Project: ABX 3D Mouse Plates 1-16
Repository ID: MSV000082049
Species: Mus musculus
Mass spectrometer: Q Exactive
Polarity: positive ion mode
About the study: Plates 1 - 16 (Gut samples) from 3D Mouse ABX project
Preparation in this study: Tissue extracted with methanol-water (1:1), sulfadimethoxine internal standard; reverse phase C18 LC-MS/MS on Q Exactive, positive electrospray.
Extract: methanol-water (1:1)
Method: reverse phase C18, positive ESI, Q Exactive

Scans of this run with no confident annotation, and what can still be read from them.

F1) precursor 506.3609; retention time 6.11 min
mz[60.0814]=4 C3H10N+
mz[86.0967]=15 C5H12N+
mz[104.1072]=100 C5H14NO+
mz[105.1106]=3
mz[125.0001]=8 C2H6O4P+
mz[184.0737]=18 C5H15NO4P+
mz[226.9409]=4
mz[506.3611]=10 C26H53NO6P+ (precursor)
Interpretation: Probably LPC O-18:2, C26H52NO6P, as [M+H]+.

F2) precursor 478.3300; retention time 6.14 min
mz[57.0705]=8 C4H9+
mz[62.0606]=7 C2H8NO+
mz[67.0547]=4 C5H7+
mz[69.0705]=4
mz[71.0735]=7
mz[71.0860]=6 C5H11+
mz[81.0702]=7 C6H9+
mz[83.0860]=5 C6H11+
mz[85.1015]=4 C6H13+
mz[86.0967]=99 C5H12N+
mz[95.0858]=9 C7H11+
mz[97.1014]=2
mz[98.9847]=3
mz[104.1070]=2
mz[109.1015]=5 C8H13+
mz[125.0001]=24 C2H6O4P+
mz[163.0159]=34 C5H8O4P+
mz[181.0265]=6 C5H10O5P+
mz[184.0739]=9 C5H15NO4P+
mz[283.2637]=3
mz[314.2802]=3
mz[337.2744]=21 C21H37O3+ (C3H12NO3P lost)
mz[338.2788]=2
mz[419.2571]=15 C21H40O6P+ (C3H9N lost)
mz[434.2366]=7
mz[435.2409]=3
mz[478.3306]=100 C24H49NO6P+ (precursor)
Interpretation: Probably LPC 16:0, C24H50NO7P, as [M+H-H2O]+.

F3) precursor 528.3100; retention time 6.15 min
mz[50.9534]=2
mz[60.0812]=4
mz[62.0605]=13 C2H8NO+
mz[67.0545]=12 C5H7+
mz[69.0802]=2
mz[79.0546]=4
mz[81.0702]=9 C6H9+
mz[86.0967]=35 C5H12N+
mz[91.0544]=4 C7H7+
mz[93.0702]=5 C7H9+
mz[95.0856]=9 C7H11+
mz[104.1073]=100 C5H14NO+
mz[105.0699]=4 C8H9+
mz[105.1105]=10
mz[107.0855]=3
mz[114.8710]=2
mz[119.0855]=5 C9H11+
mz[124.9998]=4
mz[184.0738]=20 C5H15NO4P+
mz[205.1983]=3
mz[337.2037]=3
mz[387.2892]=28 C25H39O3+ (C2H8NO4P lost)
mz[469.2691]=4
Interpretation: Ion formula probably C27H47NO7P+.

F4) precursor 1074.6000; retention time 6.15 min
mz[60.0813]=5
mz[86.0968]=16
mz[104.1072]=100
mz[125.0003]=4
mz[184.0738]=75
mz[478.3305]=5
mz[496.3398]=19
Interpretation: Low-mass fragments fit 104.1072 C5H14NO+, 86.0968 C5H12N+. Formula: undetermined. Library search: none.

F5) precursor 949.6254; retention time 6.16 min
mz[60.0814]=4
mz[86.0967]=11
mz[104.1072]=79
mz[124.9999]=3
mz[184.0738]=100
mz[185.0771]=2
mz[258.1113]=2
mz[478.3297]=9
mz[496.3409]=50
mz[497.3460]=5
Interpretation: Low-mass fragments fit 104.1072 C5H14NO+, 86.0967 C5H12N+. Formula: undetermined. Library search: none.

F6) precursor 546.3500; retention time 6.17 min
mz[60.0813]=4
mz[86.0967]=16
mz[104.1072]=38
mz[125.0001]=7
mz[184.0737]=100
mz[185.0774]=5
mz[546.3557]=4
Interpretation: Low-mass fragments fit 104.1072 C5H14NO+, 86.0967 C5H12N+. Formula: undetermined. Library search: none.

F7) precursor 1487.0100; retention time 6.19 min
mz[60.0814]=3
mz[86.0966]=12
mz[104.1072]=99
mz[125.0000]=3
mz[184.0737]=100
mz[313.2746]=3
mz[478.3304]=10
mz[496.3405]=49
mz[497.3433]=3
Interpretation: Low-mass fragments fit 104.1072 C5H14NO+, 86.0966 C5H12N+. Formula: undetermined. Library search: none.

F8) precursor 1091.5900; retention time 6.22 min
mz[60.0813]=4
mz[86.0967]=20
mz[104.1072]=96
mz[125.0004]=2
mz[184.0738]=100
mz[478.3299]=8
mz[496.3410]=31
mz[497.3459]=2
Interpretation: Low-mass fragments fit 104.1072 C5H14NO+, 86.0967 C5H12N+. Formula: undetermined. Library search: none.

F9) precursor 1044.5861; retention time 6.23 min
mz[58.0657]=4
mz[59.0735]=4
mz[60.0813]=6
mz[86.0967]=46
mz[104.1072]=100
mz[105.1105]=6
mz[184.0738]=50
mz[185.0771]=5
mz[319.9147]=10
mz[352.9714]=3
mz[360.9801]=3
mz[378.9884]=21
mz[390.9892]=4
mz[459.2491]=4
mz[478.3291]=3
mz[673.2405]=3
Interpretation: Low-mass fragments fit 104.1072 C5H14NO+, 86.0967 C5H12N+, 60.0813 C3H10N+. Formula: undetermined. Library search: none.

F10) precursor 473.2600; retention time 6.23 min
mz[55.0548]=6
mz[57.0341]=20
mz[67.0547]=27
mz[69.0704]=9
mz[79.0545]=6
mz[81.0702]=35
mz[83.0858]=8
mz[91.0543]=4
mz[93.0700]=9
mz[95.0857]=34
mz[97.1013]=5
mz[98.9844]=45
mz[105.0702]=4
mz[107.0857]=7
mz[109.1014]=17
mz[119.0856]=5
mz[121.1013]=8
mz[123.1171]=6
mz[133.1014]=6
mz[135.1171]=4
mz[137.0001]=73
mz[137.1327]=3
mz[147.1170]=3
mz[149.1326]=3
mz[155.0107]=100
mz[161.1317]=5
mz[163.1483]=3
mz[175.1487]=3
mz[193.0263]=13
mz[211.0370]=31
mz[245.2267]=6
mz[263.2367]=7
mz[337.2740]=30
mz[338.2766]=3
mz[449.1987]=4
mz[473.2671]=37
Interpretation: Low-mass fragments fit 133.1014 C10H13+, 123.1171 C9H15+, 121.1013 C9H13+, 109.1014 C8H13+, 107.0857 C8H11+, 95.0857 C7H11+, 93.0700 C7H9+, 83.0858 C6H11+, 81.0702 C6H9+, 79.0545 C6H7+, 69.0704 C5H9+, 67.0547 C5H7+, 57.0341 C3H5O+, 55.0548 C4H7+. Formula: undetermined. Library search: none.

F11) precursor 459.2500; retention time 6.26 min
mz[57.0705]=10 C4H9+
mz[71.0861]=4 C5H11+
mz[85.1014]=3 C6H13+
mz[95.0857]=2 C7H11+
mz[105.8674]=2
mz[109.1017]=2 C8H13+
mz[146.9820]=56 C2H5NaO4P+
mz[176.9924]=13 C3H7NaO5P+
mz[221.8675]=2
mz[313.2737]=25 C19H37O3+ (C2H4NaO4P lost)
mz[399.2336]=2
mz[415.2226]=2 C19H37NaO6P+ (C2H4O lost)
mz[417.2393]=23 C19H39NaO6P+ (C2H2O lost)
mz[459.2493]=100 C21H41NaO7P+ (precursor)
Interpretation: Ion formula probably C21H41NaO7P+. A better scan would help confirm this.
Candidates for C21H41O7P [M+Na]+, with the chance of each: C=COP(=O)(O)OCC(O)COC(=O)CCCCCCCCCCCCCCC 0.07; 1-octadecanoylglycerone 3-phosphate, CCCCCCCCCCCCCCCCCC(=O)OCC(=O)COP(=O)(O)O 0.04; other 0.89

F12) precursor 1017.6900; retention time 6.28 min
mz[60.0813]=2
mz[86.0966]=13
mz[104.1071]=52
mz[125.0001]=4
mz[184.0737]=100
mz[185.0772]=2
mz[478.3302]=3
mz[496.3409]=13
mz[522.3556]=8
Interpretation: Low-mass fragments fit 104.1071 C5H14NO+, 86.0966 C5H12N+. Formula: undetermined. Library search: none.

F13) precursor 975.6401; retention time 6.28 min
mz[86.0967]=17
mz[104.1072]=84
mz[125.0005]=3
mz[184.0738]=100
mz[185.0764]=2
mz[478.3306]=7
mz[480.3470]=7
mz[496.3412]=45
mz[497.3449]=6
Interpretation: Low-mass fragments fit 104.1072 C5H14NO+, 86.0967 C5H12N+. Formula: undetermined. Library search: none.

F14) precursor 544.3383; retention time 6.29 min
mz[60.0813]=3
mz[69.0703]=2
mz[86.0967]=28 C5H12N+
mz[95.0858]=2
mz[104.1072]=100 C5H14NO+
mz[105.1106]=3
mz[125.0001]=6
mz[146.9821]=27 C2H5NaO4P+
mz[184.0737]=66
mz[339.2901]=9 C21H39O3+
mz[485.2647]=33 C23H43NaO7P+ (C3H9N lost)
mz[486.2691]=3
mz[544.3391]=13 C26H52NNaO7P+ (precursor)
Interpretation: Ion formula probably C26H52NNaO7P+. Likely class: Glycerophospholipids.

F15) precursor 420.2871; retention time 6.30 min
mz[67.0546]=2
mz[69.0702]=3
mz[81.0702]=5 C6H9+
mz[83.0859]=6 C6H11+
mz[84.0812]=11 C5H10N+
mz[95.0859]=5 C7H11+
mz[98.9844]=6 H4O4P+
mz[109.1014]=2
mz[155.0104]=17 C3H8O5P+
mz[266.2847]=100 C18H36N+ (C3H7O5P lost)
mz[267.2883]=10
mz[420.2878]=23 C21H43NO5P+ (precursor)
Interpretation: Tentatively the lipid LPE O-16:1 (C21H44NO6P, [M+H-H2O]+). Another ion of the same compound would help confirm this.

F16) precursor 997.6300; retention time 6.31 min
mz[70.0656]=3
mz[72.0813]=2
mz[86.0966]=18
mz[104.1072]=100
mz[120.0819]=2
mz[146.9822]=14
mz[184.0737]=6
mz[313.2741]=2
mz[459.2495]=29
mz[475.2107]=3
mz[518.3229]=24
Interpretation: Low-mass fragments fit 104.1072 C5H14NO+, 86.0966 C5H12N+. Formula: undetermined. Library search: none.
